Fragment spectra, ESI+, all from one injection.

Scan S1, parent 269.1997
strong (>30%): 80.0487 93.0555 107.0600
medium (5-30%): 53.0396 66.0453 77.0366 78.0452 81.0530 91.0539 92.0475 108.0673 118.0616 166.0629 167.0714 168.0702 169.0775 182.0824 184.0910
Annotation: [M+H]+ of C18H24N2, probably 6PPD, CC(C)CC(C)Nc1ccc(Nc2ccccc2)cc1. Class: Organonitrogen compounds. Retention 1.9 min.
Ranked candidates for C18H24N2 [M+H]+: 6PPD, CC(C)CC(C)Nc1ccc(Nc2ccccc2)cc1 87%; 4-N-hexan-2-yl-1-N-phenylbenzene-1,4-diamine, CCCCC(C)Nc1ccc(Nc2ccccc2)cc1 4%; none of these 9%
Peak formulas, by exact mass: 53.0396: C4H5+; 80.0487: C5H6N+; 91.0539: C7H7+; 107.0600: C6H7N2+

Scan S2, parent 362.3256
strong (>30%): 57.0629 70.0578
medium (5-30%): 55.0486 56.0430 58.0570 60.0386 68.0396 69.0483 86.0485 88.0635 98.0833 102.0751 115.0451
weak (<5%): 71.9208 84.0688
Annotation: Ion formula probably C20H44NO4+. A better scan would help confirm this. Some main peaks are unassigned, so the spectrum may be mixed. Retention 2.0 min.

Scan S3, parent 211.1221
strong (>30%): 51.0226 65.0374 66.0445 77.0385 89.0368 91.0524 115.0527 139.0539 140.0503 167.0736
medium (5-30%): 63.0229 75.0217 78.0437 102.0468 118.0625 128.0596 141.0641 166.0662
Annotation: Ion C14H15N2+, likely [M+H]+ of C14H14N2; structure open. Retention 1.9 min.
Ranked candidates for C14H14N2 [M+H]+: N,N-diphenylaziridin-1-amine, c1ccc(N(c2ccccc2)N2CC2)cc1 7%; 2-ethenyl-1,1-diphenylhydrazine, C=CNN(c1ccccc1)c1ccccc1 5%; none of these 88%
Peak formulas, by exact mass: 51.0226: C4H3+; 63.0229: C5H3+; 65.0374: C5H5+; 77.0385: C6H5+; 89.0368: C7H5+; 91.0524: C7H7+; 115.0527: C9H7+ (loss of C5H8N2); 139.0539: C11H7+ (loss of C3H8N2); 140.0503: C10H6N+ (loss of C4H9N); 166.0662: C12H8N+ (loss of C2H7N)

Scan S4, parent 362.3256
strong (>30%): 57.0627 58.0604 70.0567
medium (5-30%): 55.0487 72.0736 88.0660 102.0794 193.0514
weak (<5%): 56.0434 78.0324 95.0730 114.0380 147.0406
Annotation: Ion formula probably C20H44NO4+. A better scan would help confirm this. Some main peaks are unassigned, so the spectrum may be mixed. Retention 2.0 min.

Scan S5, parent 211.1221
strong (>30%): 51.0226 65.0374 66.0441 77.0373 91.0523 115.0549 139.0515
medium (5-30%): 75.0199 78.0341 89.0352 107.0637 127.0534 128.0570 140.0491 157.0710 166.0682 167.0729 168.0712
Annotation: Ion C14H15N2+, likely [M+H]+ of C14H14N2; structure open. Retention 1.9 min.
Ranked candidates for C14H14N2 [M+H]+: N,N-diphenylaziridin-1-amine, c1ccc(N(c2ccccc2)N2CC2)cc1 7%; 2-ethenyl-1,1-diphenylhydrazine, C=CNN(c1ccccc1)c1ccccc1 5%; none of these 88%
Peak formulas, by exact mass: 51.0226: C4H3+; 65.0374: C5H5+; 77.0373: C6H5+; 78.0341: C5H4N+; 91.0523: C7H7+; 115.0549: C9H7+ (loss of C5H8N2); 127.0534: C10H7+ (loss of C4H8N2); 140.0491: C10H6N+ (loss of C4H9N)

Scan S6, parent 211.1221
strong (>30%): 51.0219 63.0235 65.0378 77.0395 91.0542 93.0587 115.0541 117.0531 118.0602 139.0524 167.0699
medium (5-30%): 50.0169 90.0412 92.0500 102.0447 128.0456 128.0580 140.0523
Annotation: Ion C14H15N2+, likely [M+H]+ of C14H14N2; structure open. Retention 1.9 min.
Ranked candidates for C14H14N2 [M+H]+: N,N-diphenylaziridin-1-amine, c1ccc(N(c2ccccc2)N2CC2)cc1 7%; 2-ethenyl-1,1-diphenylhydrazine, C=CNN(c1ccccc1)c1ccccc1 5%; none of these 88%
Peak formulas, by exact mass: 51.0219: C4H3+; 63.0235: C5H3+; 65.0378: C5H5+; 77.0395: C6H5+; 91.0542: C7H7+; 92.0500: C6H6N+; 115.0541: C9H7+ (loss of C5H8N2); 139.0524: C11H7+ (loss of C3H8N2)

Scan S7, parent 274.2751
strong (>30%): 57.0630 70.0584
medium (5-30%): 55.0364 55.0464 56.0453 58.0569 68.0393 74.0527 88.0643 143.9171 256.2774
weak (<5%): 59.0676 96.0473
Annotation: Composition C16H36NO2+; not identified further. A better scan would help confirm this. Some main peaks are unassigned, so the spectrum may be mixed. Retention 2.0 min.

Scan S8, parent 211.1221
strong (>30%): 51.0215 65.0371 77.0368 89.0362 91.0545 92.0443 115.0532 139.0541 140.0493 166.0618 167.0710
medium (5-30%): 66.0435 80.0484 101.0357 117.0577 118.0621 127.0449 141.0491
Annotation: Ion C14H15N2+, likely [M+H]+ of C14H14N2; structure open. Retention 1.8 min.
Ranked candidates for C14H14N2 [M+H]+: N,N-diphenylaziridin-1-amine, c1ccc(N(c2ccccc2)N2CC2)cc1 7%; 2-ethenyl-1,1-diphenylhydrazine, C=CNN(c1ccccc1)c1ccccc1 5%; none of these 88%
Peak formulas, by exact mass: 51.0215: C4H3+; 65.0371: C5H5+; 77.0368: C6H5+; 80.0484: C5H6N+; 91.0545: C7H7+; 115.0532: C9H7+ (loss of C5H8N2); 139.0541: C11H7+ (loss of C3H8N2); 140.0493: C10H6N+ (loss of C4H9N)

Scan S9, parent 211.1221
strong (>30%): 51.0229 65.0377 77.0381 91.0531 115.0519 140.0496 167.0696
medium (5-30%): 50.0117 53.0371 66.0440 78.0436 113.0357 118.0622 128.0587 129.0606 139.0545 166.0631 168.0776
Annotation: Ion C14H15N2+, likely [M+H]+ of C14H14N2; structure open. Retention 1.9 min.
Ranked candidates for C14H14N2 [M+H]+: N,N-diphenylaziridin-1-amine, c1ccc(N(c2ccccc2)N2CC2)cc1 7%; 2-ethenyl-1,1-diphenylhydrazine, C=CNN(c1ccccc1)c1ccccc1 5%; none of these 88%
Peak formulas, by exact mass: 51.0229: C4H3+; 53.0371: C4H5+; 65.0377: C5H5+; 77.0381: C6H5+; 91.0531: C7H7+; 139.0545: C11H7+ (loss of C3H8N2); 140.0496: C10H6N+ (loss of C4H9N); 166.0631: C12H8N+ (loss of C2H7N)

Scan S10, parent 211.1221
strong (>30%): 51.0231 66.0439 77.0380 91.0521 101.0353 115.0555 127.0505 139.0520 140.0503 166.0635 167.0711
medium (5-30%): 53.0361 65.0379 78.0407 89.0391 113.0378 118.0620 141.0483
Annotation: Ion C14H15N2+, likely [M+H]+ of C14H14N2; structure open. Retention 1.9 min.
Ranked candidates for C14H14N2 [M+H]+: N,N-diphenylaziridin-1-amine, c1ccc(N(c2ccccc2)N2CC2)cc1 7%; 2-ethenyl-1,1-diphenylhydrazine, C=CNN(c1ccccc1)c1ccccc1 5%; none of these 88%
Peak formulas, by exact mass: 51.0231: C4H3+; 65.0379: C5H5+; 77.0380: C6H5+; 89.0391: C7H5+; 113.0378: C9H5+ (loss of C5H10N2); 115.0555: C9H7+ (loss of C5H8N2); 140.0503: C10H6N+ (loss of C4H9N); 166.0635: C12H8N+ (loss of C2H7N)

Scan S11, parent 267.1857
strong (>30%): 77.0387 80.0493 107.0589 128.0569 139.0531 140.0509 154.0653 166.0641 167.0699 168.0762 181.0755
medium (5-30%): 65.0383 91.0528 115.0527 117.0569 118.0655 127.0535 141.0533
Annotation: Composition C18H23N2+; not identified further. A better scan would help confirm this. Retention 1.8 min.
Peak formulas, by exact mass: 65.0383: C5H5+; 77.0387: C6H5+; 80.0493: C5H6N+; 91.0528: C7H7+; 107.0589: C6H7N2+; 115.0527: C9H7+; 118.0655: C8H8N+; 127.0535: C10H7+; 139.0531: C11H7+; 154.0653: C11H8N+; 166.0641: C12H8N+; 181.0755: C12H9N2+ (loss of C6H14)

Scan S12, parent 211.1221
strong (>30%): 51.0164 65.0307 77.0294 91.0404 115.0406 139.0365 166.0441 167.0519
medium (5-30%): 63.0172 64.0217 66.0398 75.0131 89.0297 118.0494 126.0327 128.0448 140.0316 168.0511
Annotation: Composition C14H15N2+; not identified further. A better scan would help confirm this. Some main peaks are unassigned, so the spectrum may be mixed. Retention 1.9 min.

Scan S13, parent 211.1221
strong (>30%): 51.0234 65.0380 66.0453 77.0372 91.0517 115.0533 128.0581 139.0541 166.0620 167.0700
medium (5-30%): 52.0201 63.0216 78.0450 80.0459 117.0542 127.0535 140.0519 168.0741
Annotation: Ion C14H15N2+, likely [M+H]+ of C14H14N2; structure open. Retention 1.9 min.
Ranked candidates for C14H14N2 [M+H]+: N,N-diphenylaziridin-1-amine, c1ccc(N(c2ccccc2)N2CC2)cc1 7%; 2-ethenyl-1,1-diphenylhydrazine, C=CNN(c1ccccc1)c1ccccc1 5%; none of these 88%
Peak formulas, by exact mass: 51.0234: C4H3+; 63.0216: C5H3+; 65.0380: C5H5+; 77.0372: C6H5+; 115.0533: C9H7+ (loss of C5H8N2); 127.0535: C10H7+ (loss of C4H8N2); 139.0541: C11H7+ (loss of C3H8N2)

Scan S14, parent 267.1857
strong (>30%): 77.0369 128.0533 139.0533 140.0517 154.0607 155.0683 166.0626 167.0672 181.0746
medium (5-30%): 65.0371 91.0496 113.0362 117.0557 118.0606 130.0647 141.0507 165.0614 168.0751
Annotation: Reads as calcium adduct ion (CaC14H29NO+). Retention 1.8 min.

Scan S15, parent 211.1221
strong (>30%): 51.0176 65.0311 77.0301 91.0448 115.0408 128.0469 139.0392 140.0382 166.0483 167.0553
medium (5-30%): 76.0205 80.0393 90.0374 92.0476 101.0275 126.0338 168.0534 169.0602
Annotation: Ion formula probably C14H15N2+. A better scan would help confirm this. Some main peaks are unassigned, so the spectrum may be mixed. Retention 1.9 min.

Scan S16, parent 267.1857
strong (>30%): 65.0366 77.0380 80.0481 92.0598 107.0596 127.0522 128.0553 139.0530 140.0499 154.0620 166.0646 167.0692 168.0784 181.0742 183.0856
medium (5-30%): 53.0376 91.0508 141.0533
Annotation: Reads as calcium adduct ion (CaC14H29NO+). Retention 1.8 min.

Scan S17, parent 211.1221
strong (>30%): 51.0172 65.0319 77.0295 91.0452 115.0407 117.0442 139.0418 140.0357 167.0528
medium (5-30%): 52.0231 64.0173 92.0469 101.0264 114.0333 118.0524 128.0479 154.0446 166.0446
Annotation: Composition C14H15N2+; not identified further. A better scan would help confirm this. Some main peaks are unassigned, so the spectrum may be mixed. Retention 1.9 min.

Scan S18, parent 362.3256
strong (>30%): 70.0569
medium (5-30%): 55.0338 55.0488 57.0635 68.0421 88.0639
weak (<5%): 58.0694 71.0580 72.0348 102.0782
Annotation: Composition C20H44NO4+; not identified further. A better scan would help confirm this. Some main peaks are unassigned, so the spectrum may be mixed. Retention 2.0 min.

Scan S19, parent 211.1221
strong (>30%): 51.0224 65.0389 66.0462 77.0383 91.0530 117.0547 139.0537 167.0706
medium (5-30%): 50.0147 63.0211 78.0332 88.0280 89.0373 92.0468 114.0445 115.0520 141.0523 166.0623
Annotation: Ion C14H15N2+, likely [M+H]+ of C14H14N2; structure open. Retention 1.9 min.
Ranked candidates for C14H14N2 [M+H]+: N,N-diphenylaziridin-1-amine, c1ccc(N(c2ccccc2)N2CC2)cc1 7%; 2-ethenyl-1,1-diphenylhydrazine, C=CNN(c1ccccc1)c1ccccc1 5%; none of these 88%
Peak formulas, by exact mass: 51.0224: C4H3+; 63.0211: C5H3+; 65.0389: C5H5+; 77.0383: C6H5+; 78.0332: C5H4N+; 89.0373: C7H5+; 91.0530: C7H7+; 139.0537: C11H7+ (loss of C3H8N2)

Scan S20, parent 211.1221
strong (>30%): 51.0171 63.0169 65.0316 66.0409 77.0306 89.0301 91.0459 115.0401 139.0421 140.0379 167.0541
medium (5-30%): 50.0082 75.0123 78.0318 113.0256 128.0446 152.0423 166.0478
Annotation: Composition C14H15N2+; not identified further. A better scan would help confirm this. Some main peaks are unassigned, so the spectrum may be mixed. Retention 1.9 min.

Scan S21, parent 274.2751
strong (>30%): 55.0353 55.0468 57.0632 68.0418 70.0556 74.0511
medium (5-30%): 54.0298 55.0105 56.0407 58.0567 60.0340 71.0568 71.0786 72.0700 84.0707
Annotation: Ion formula probably C16H36NO2+. A better scan would help confirm this. Some main peaks are unassigned, so the spectrum may be mixed. Retention 2.0 min.

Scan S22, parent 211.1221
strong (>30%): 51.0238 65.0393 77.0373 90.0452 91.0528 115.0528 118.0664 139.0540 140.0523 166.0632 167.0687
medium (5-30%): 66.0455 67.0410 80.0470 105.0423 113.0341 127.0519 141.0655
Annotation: Ion C14H15N2+, likely [M+H]+ of C14H14N2; structure open. Retention 2.0 min.
Ranked candidates for C14H14N2 [M+H]+: N,N-diphenylaziridin-1-amine, c1ccc(N(c2ccccc2)N2CC2)cc1 7%; 2-ethenyl-1,1-diphenylhydrazine, C=CNN(c1ccccc1)c1ccccc1 5%; none of these 88%
Peak formulas, by exact mass: 51.0238: C4H3+; 65.0393: C5H5+; 77.0373: C6H5+; 91.0528: C7H7+; 115.0528: C9H7+ (loss of C5H8N2); 139.0540: C11H7+ (loss of C3H8N2); 166.0632: C12H8N+ (loss of C2H7N)

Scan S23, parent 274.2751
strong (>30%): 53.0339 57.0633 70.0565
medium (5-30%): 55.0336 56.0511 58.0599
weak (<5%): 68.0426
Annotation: Composition C16H36NO2+; not identified further. A better scan would help confirm this. Some main peaks are unassigned, so the spectrum may be mixed. Retention 2.0 min.

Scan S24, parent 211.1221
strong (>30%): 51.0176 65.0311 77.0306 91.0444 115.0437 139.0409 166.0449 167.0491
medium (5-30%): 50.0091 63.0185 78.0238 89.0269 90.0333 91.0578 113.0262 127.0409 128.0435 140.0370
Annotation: Composition C14H15N2+; not identified further. A better scan would help confirm this. Some main peaks are unassigned, so the spectrum may be mixed. Retention 1.9 min.

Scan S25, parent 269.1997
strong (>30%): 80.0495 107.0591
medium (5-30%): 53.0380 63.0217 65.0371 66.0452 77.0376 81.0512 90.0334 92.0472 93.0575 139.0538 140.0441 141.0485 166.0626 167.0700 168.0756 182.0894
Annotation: [M+H]+ of C18H24N2, probably 6PPD, CC(C)CC(C)Nc1ccc(Nc2ccccc2)cc1. Class: Organonitrogen compounds. Retention 1.9 min.
Ranked candidates for C18H24N2 [M+H]+: 6PPD, CC(C)CC(C)Nc1ccc(Nc2ccccc2)cc1 86%; 4-N-hexan-2-yl-1-N-phenylbenzene-1,4-diamine, CCCCC(C)Nc1ccc(Nc2ccccc2)cc1 4%; none of these 10%
Peak formulas, by exact mass: 53.0380: C4H5+; 63.0217: C5H3+; 65.0371: C5H5+; 77.0376: C6H5+ phenyl; 80.0495: C5H6N+; 90.0334: C6H4N+; 107.0591: C6H7N2+; 139.0538: C11H7+

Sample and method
Organism or sample type: Antarctic bacteria
Acquired on: Agilent QTOF
Treatment: lipopolysaccharide (LPS)
Medium: ISP4
Study: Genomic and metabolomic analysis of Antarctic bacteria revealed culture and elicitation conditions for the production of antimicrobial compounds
